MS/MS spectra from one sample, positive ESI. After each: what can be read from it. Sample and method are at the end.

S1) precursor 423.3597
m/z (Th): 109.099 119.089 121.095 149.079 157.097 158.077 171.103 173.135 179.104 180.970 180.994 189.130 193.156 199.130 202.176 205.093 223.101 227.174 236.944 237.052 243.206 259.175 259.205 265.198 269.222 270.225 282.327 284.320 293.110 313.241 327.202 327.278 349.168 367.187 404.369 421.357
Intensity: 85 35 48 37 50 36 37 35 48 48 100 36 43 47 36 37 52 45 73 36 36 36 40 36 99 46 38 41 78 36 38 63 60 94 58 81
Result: Best ion formula, uncertain: C30H47O+. A better scan would help confirm this. Much of the strong signal is not assigned to this ion. Elutes at 509 s.

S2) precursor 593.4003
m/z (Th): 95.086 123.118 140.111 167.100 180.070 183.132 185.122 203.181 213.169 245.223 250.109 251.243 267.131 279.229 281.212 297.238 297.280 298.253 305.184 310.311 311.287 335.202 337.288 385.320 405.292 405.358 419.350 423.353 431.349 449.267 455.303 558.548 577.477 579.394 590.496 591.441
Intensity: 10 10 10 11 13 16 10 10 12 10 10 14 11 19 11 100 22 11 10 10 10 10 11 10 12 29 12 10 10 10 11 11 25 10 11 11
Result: Fragments with one fitting formula: 123.118 C9H15+, 95.086 C7H11+. Elutes at 509 s.

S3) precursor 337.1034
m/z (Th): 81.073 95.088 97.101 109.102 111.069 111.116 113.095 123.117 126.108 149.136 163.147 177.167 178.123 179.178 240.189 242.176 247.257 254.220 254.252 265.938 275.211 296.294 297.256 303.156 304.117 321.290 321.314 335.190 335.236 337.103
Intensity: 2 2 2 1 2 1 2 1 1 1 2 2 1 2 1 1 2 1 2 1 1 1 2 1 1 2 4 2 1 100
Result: Best ion formula, uncertain: C18H18NaO5+. Another ion of the same compound would help confirm this. Elutes at 509 s.

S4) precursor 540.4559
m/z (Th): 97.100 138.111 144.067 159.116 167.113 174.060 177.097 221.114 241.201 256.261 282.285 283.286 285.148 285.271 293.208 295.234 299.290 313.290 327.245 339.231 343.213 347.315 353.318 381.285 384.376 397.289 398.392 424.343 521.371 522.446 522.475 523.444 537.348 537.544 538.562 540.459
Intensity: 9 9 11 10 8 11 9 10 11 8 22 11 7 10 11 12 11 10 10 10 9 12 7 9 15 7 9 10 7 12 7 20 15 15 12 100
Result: Mass differences fit H2O to 522.446. Fragments with one fitting formula: 97.100 C7H13+. Elutes at 510 s.

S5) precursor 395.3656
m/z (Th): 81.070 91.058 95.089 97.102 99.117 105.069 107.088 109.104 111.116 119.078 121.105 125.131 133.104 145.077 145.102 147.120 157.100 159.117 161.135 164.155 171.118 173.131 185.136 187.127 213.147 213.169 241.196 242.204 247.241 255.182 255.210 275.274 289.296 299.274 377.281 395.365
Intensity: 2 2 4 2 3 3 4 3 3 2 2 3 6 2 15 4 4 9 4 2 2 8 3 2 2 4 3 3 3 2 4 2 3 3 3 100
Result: Best ion formula, uncertain: C29H47+. A better scan would help confirm this. Estimated probability 0.87. Elutes at 510 s.
Peak assignments: m/z 81.070 C6H9+; m/z 97.102 C7H13+; m/z 99.117 C7H15+; m/z 105.069 C8H9+; m/z 111.116 C8H15+; m/z 125.131 C9H17+; m/z 145.102 C11H13+; m/z 157.100 C12H13+; m/z 159.117 C12H15+; m/z 171.118 C13H15+; m/z 173.131 C13H17+; m/z 241.196 C18H25+; m/z 247.241 C18H31+; m/z 255.210 C19H27+; m/z 275.274 C20H35+; m/z 299.274 C22H35+; m/z 395.365 C29H47+ (precursor)

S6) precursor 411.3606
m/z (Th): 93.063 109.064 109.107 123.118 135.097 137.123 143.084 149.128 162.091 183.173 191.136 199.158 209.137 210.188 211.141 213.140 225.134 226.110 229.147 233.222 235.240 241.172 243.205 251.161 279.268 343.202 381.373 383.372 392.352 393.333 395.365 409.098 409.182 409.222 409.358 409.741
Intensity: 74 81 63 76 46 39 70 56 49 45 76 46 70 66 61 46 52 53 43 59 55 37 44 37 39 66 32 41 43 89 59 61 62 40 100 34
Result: Best ion formula, uncertain: C29H47O+. Another ion of the same compound would help confirm this. Much of the strong signal is not assigned to this ion. Elutes at 511 s.

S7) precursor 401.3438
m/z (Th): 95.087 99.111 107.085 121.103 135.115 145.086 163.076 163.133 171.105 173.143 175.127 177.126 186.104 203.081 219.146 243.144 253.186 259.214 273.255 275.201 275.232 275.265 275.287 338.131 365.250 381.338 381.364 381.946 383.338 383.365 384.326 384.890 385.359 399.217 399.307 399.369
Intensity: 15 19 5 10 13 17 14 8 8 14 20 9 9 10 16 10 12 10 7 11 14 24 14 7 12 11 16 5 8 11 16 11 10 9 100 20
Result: Best ion formula, uncertain: C27H45O2+. A better scan would help confirm this. Elutes at 512 s.

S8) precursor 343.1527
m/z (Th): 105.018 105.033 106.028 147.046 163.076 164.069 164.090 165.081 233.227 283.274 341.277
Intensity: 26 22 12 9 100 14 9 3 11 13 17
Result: Tentatively Di(propylene glycol) dibenzoate, CC(COCC(C)OC(=O)c1ccccc1)OC(=O)c1ccccc1 (C20H22O5, [M+H]+). A better scan would help confirm this. Estimated probability 0.69. Elutes at 513 s.
Peak assignments: m/z 105.018 C3H5O4+; m/z 105.033 C7H5O+; m/z 147.046 C9H7O2+; m/z 163.076 C10H11O2+
Chance of each structure for C20H22O5 [M+H]+: Di(propylene glycol) dibenzoate, CC(COCC(C)OC(=O)c1ccccc1)OC(=O)c1ccccc1, p=0.69; 3-(2-benzoyloxypropoxy)propyl benzoate, CC(COCCCOC(=O)c1ccccc1)OC(=O)c1ccccc1, p=0.04; 2-(2-benzoyloxypropoxy)propyl benzoate, CC(COC(=O)c1ccccc1)OCC(C)OC(=O)c1ccccc1, p=0.03; something else, p=0.24

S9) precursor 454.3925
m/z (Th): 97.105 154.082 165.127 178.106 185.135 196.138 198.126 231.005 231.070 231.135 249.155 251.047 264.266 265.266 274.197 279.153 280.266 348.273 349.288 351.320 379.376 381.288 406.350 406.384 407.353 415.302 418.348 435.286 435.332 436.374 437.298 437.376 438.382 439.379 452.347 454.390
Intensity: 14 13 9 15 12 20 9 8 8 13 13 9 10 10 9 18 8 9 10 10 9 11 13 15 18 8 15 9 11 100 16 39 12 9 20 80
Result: Best ion formula, uncertain: C27H52NO4+. A better scan would help confirm this. Elutes at 513 s.

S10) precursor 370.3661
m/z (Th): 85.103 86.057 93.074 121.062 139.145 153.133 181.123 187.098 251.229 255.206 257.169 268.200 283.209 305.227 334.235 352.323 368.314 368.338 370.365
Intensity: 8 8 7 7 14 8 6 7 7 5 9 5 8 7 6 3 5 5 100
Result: Best ion formula, uncertain: C23H48NO2+. A better scan would help confirm this. Elutes at 521 s.

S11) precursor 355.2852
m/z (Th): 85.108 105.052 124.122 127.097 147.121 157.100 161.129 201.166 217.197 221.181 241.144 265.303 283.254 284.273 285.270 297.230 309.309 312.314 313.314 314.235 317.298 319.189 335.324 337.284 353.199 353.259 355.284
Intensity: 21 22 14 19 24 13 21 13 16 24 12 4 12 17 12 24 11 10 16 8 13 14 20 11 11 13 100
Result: Best ion formula, uncertain: C21H39O4+. A better scan would help confirm this. Elutes at 521 s.

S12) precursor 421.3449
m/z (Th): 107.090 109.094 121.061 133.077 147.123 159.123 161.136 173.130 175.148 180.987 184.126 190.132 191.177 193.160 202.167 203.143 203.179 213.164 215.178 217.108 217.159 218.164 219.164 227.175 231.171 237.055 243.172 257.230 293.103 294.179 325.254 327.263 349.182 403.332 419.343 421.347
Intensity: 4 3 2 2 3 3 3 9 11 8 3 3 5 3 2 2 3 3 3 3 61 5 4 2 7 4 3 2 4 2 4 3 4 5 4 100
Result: Best ion formula, uncertain: C30H45O+. Estimated probability 0.54. Elutes at 522 s.
Peak assignments: m/z 175.148 C13H19+; m/z 191.177 C14H23+; m/z 193.160 C13H21O+; m/z 203.143 C14H19O+; m/z 203.179 C15H23+; m/z 213.164 C16H21+; m/z 215.178 C16H23+; m/z 217.159 C15H21O+; m/z 325.254 C23H33O+; m/z 403.332 C30H43+

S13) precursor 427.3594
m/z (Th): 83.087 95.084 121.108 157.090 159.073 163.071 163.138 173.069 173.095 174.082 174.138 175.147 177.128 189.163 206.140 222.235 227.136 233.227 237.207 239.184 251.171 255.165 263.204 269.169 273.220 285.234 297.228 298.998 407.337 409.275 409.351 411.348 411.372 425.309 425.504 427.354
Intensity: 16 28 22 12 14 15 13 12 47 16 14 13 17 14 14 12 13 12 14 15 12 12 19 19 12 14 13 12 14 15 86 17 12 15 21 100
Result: Best ion formula, uncertain: C29H47O2+. A better scan would help confirm this. Elutes at 523 s.

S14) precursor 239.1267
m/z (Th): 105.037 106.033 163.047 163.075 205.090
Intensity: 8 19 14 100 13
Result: C13H19O4+; most likely C13H18O4 as [M+H]+. No structure assigned. A better scan would help confirm this. Estimated probability 0.93. Elutes at 523 s.
Peak assignments: m/z 163.075 C10H11O2+
Chance of each structure for C13H18O4 [M+H]+: 1-(2-hydroxypropoxy)propan-2-yl benzoate, CC(O)COCC(C)OC(=O)c1ccccc1, p=0.17; 1-(1-hydroxypropan-2-yloxy)propan-2-yl benzoate, CC(CO)OCC(C)OC(=O)c1ccccc1, p=0.08; 2-(2-hydroxypropoxy)propyl benzoate, CC(O)COC(C)COC(=O)c1ccccc1, p=0.08; 3-(3-hydroxypropoxy)propyl benzoate, O=C(OCCCOCCCO)c1ccccc1, p=0.05; 2-(1-hydroxypropan-2-yloxy)propyl benzoate, CC(CO)OC(C)COC(=O)c1ccccc1, p=0.04; something else, p=0.58

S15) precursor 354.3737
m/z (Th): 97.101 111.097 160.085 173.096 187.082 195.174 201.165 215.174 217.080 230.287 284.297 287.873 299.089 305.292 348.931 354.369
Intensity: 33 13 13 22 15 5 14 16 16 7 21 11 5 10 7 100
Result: Candidate ion formulas, none certain: C23H48NO+ (score 0.15, explains 28%). Fragments with one fitting formula: 97.101 C7H13+. Elutes at 524 s.

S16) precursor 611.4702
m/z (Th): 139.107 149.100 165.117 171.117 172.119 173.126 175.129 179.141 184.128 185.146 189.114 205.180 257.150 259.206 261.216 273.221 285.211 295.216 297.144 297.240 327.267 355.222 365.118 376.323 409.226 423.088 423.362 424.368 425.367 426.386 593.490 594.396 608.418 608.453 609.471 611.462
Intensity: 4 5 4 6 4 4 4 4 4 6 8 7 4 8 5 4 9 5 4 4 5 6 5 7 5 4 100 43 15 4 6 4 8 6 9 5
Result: C39H63O5+; most likely C39H62O5 as [M+H]+. No structure assigned. A better scan would help confirm this. Estimated probability 0.80. Elutes at 526 s.
Peak assignments: m/z 171.117 C13H15+; m/z 189.114 C9H17O4+; m/z 205.180 C11H25O3+; m/z 259.206 C18H27O+; m/z 297.240 C18H33O3+; m/z 327.267 C23H35O+; m/z 423.362 C30H47O+; m/z 611.462 C39H63O5+ (precursor)

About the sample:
Source: Homo sapiens
Instrument: maXis
Study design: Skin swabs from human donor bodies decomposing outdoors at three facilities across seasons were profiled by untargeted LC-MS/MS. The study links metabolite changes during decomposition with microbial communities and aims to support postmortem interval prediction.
Sample metadata: extract: 80% methanol; clinical group: deceased; treatment: decomposition of donor body outdoors; material: skin swab; method: reverse phase C18, positive ESI, maXis II
Study: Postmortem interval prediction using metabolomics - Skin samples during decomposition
